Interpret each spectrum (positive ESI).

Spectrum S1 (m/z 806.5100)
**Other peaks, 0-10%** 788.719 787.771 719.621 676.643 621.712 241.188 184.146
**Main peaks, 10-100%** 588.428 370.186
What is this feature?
Ion formula probably C48H69N3NaO6+. A better scan would help confirm this. Elutes at 14.8 min.
Candidates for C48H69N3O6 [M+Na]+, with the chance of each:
  28% Irganox 3114, CC(C)(C)c1cc(Cn2c(=O)n(Cc3cc(C(C)(C)C)c(O)c(C(C)(C)C)c3)c(=O)n(Cc3cc(C(C)(C)C)c(O)c(C(C)(C)C)c3)c2=O)cc(C(C)(C)C)c1O
  72% not listed

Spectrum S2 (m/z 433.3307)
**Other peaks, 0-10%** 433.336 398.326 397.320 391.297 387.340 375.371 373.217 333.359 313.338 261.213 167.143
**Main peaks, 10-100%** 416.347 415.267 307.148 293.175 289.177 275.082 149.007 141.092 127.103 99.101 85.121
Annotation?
Ion formula probably C27H45O4+. A better scan would help confirm this. Much of the strong signal is not assigned to this ion. Elutes at 14.8 min.

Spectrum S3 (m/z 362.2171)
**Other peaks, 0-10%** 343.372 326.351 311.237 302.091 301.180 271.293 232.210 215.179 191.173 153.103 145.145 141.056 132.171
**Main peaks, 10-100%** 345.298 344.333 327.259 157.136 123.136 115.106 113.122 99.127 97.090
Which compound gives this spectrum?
The ion is C17H32NO7+. A better scan would help confirm this. Much of the strong signal is not assigned to this ion. Elutes at 14.9 min.

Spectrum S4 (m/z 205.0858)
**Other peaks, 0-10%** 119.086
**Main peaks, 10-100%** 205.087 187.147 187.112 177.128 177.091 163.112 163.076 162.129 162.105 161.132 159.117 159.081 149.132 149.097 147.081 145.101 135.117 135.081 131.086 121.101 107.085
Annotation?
Precursor loses CO to 177.091, C2H2O to 163.076, CH2O2 to 159.081, C2H2O3 to 131.086. Ion formula probably C12H13O3+. A better scan would help confirm this. Elutes at 14.9 min.

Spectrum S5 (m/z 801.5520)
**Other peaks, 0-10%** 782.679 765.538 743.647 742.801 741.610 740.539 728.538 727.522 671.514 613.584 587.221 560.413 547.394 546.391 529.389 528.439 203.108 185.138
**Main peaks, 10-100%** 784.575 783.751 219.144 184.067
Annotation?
Ion formula probably C48H73N4O6+. Another ion of the same compound would help confirm this. Elutes at 14.9 min.

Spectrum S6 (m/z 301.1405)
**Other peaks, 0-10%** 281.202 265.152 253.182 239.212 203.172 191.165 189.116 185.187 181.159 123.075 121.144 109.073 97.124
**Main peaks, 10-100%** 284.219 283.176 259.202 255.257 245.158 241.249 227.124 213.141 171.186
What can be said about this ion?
Ion formula probably C16H22NaO4+. Much of the strong signal is not assigned to this ion. Elutes at 15.0 min.

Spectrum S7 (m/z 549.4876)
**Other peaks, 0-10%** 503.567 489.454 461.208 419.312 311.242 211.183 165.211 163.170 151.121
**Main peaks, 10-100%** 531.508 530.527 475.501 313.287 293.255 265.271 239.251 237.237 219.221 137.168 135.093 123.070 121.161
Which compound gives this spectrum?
The ion is C35H65O4+. A better scan would help confirm this. Much of the strong signal is not assigned to this ion. Elutes at 15.1 min.

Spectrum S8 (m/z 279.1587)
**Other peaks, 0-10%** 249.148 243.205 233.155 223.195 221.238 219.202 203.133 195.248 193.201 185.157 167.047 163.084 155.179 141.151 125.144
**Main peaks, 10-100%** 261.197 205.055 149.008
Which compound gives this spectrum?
Ion formula probably C16H23O4+. A better scan would help confirm this. Much of the strong signal is not assigned to this ion. Elutes at 15.2 min.

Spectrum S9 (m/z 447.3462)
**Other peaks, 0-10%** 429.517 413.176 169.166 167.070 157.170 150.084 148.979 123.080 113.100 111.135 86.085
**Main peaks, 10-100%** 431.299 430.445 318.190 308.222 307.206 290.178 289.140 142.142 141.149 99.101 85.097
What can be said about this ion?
Ion formula probably C28H47O4+. Much of the strong signal is not assigned to this ion. Elutes at 15.2 min.

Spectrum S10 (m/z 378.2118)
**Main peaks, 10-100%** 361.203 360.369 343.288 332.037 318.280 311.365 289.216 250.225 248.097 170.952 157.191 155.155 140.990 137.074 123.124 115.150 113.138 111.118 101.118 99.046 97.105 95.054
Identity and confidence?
Small ions: 155.155 C9H19N2+. Elutes at 15.5 min.

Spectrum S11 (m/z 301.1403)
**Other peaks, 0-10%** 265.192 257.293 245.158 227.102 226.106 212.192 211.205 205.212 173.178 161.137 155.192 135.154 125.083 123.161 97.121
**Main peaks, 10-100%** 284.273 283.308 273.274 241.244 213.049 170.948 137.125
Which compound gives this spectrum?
The ion is C16H22NaO4+. Another ion of the same compound would help confirm this. Much of the strong signal is not assigned to this ion. Elutes at 15.8 min.

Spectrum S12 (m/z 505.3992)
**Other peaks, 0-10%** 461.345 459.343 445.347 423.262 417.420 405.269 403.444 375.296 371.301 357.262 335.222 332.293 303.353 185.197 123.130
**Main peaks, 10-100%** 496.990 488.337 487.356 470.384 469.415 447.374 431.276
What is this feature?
Ion formula probably C30H53N2O4+. A better scan would help confirm this. Much of the strong signal is not assigned to this ion. Elutes at 15.9 min.

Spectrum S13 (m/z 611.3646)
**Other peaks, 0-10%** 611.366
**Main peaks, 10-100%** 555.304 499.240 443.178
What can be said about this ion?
Precursor loses C4H8 to 555.304. Ion formula probably C40H52O3P+. Likely class: Benzene and substituted derivatives. Elutes at 16.1 min.
Candidates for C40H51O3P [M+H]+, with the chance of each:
  10% CC(C)(C)c1ccc(OP(Oc2ccc(-c3ccccc3)cc2)Oc2ccc(C(C)(C)C)cc2C(C)(C)C)c(C(C)(C)C)c1 (in silico)
  90% not listed

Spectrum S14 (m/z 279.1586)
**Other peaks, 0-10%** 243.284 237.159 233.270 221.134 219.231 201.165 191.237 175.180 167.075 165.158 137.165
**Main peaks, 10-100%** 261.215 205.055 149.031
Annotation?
The ion is C16H23O4+. A better scan would help confirm this. Much of the strong signal is not assigned to this ion. Elutes at 16.2 min.

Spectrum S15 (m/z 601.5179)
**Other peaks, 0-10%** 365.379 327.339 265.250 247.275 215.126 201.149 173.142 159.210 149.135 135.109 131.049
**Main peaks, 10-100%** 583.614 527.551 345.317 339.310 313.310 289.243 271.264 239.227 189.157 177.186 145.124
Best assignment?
Ion formula probably C39H69O4+. Elutes at 16.2 min.

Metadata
Organism or sample type: Homo sapiens
Instrument: LTQ Orbitrap Velos
Preparation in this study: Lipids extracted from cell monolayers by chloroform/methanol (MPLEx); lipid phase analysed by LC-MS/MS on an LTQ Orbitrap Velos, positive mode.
Sample: time: 72 h; treatment: Ebola virus infection; extract: chloroform/methanol lipid phase (MPLEx); method: lipidomics LC-MS/MS positive mode, LTQ Orbitrap Velos; material: hepatocarcinoma cell line cells
Project: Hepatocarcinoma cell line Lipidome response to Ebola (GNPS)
